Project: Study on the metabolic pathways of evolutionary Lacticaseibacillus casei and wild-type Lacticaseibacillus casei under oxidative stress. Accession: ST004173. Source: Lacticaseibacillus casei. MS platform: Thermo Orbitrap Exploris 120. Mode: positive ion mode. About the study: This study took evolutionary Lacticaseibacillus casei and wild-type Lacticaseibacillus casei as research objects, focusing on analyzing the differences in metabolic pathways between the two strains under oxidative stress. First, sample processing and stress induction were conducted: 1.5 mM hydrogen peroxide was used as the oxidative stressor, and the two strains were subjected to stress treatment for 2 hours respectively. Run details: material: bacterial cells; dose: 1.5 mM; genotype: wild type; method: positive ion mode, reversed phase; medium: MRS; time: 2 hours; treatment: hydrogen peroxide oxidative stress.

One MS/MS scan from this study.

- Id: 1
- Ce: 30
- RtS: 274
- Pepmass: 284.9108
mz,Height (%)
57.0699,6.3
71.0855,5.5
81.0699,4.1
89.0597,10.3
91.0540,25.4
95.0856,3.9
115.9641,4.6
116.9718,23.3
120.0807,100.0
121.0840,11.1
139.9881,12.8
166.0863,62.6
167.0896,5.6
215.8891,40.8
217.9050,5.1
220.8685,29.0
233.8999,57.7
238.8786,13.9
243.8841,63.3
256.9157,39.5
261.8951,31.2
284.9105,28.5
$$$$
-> Reads as metal adduct ion. (p = 0.56) The spectrum may be mixed.
